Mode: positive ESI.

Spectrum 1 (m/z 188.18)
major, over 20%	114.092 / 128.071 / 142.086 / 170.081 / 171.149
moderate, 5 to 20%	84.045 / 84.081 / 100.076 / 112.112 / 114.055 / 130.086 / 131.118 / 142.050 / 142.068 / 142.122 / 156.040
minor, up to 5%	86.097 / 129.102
No confident formula. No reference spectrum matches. RT = 44 s

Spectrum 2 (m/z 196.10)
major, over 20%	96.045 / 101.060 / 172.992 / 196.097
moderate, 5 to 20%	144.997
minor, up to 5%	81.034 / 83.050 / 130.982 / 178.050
No confident formula. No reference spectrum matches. RT = 44 s

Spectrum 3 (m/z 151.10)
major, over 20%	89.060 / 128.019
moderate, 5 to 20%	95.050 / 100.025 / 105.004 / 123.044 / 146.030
By mass alone: 95.050 C6H7O+. No confident formula. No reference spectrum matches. RT = 44 s

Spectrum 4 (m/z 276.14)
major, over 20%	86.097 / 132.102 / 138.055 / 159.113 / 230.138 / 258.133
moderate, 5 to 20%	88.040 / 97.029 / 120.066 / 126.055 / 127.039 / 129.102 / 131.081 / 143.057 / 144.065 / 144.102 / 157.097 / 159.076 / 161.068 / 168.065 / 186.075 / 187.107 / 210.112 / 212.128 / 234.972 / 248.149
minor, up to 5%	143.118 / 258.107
By mass alone: 132.102 C6H14NO2+, 120.066 C4H10NO3+, 97.029 C5H5O2+, 86.097 C5H12N+. No confident formula. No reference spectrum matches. RT = 45 s

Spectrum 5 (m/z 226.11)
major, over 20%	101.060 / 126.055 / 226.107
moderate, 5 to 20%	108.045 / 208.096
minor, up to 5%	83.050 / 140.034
No confident formula. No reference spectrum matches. RT = 45 s

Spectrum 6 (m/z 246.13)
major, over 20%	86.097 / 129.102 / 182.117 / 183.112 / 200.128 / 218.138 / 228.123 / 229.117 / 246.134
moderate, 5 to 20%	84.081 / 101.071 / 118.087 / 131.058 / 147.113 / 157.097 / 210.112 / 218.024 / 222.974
By mass alone: 118.087 C5H12NO2+, 86.097 C5H12N+, 84.081 C5H10N+. No confident formula. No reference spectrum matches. RT = 46 s

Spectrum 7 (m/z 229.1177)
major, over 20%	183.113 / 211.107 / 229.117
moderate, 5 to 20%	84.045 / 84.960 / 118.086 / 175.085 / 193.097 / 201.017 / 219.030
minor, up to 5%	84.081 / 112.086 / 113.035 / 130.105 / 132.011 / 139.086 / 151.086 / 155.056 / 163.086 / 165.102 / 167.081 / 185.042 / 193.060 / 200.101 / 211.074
By mass alone: 118.086 C5H12NO2+, 112.086 C5H10N3+, 84.081 C5H10N+, 84.045 C4H6NO+. No confident formula. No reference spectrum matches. RT = 47 s

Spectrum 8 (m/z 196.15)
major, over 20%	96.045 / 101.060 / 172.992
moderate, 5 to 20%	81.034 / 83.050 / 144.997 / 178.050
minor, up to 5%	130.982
No confident formula. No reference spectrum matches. RT = 47 s

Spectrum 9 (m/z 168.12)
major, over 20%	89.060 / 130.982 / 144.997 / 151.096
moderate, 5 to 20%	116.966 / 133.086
No confident formula. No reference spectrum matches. RT = 47 s

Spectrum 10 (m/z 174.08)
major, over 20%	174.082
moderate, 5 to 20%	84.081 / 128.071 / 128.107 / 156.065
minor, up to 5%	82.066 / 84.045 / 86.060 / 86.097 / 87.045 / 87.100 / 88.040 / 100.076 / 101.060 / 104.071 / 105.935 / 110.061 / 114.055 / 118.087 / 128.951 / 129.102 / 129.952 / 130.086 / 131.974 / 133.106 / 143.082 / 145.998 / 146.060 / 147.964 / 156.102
By mass alone: 86.097 C5H12N+, 84.081 C5H10N+, 82.066 C5H8N+. No confident formula. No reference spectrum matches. RT = 47 s

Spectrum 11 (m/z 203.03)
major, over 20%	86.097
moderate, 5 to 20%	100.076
No confident formula. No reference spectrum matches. RT = 47 s

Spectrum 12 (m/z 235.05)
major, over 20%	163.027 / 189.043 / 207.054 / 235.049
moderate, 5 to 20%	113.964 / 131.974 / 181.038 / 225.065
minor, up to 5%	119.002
Reads as metal adduct ion. RT = 49 s

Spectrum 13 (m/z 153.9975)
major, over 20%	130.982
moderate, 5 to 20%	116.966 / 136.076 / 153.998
Reads as inorganic or metal-containing ion. RT = 49 s

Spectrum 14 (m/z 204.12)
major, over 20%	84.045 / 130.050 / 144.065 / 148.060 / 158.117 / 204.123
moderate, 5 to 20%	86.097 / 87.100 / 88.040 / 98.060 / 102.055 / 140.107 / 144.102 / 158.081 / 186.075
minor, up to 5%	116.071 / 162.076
By mass alone: 158.081 C7H12NO3+, 144.065 C6H10NO3+, 130.050 C5H8NO3+. No confident formula. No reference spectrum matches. RT = 49 s

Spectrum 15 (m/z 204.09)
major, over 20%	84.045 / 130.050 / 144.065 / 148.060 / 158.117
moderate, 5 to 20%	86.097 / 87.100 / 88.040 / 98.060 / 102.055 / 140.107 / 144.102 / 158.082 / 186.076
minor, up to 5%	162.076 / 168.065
By mass alone: 140.107 C8H14NO+, 98.060 C5H8NO+, 86.097 C5H12N+, 84.045 C4H6NO+. No confident formula. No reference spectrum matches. RT = 50 s

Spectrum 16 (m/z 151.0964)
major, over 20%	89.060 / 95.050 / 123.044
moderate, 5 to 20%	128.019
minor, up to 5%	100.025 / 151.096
By mass alone: 89.060 C4H9O2+. No confident formula. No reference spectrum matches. RT = 50 s

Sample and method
Species: Homo sapiens
Acquired on: Q Exactive
This injection: material: feces; method: Q Exactive
Dataset: AMG SeedGrant
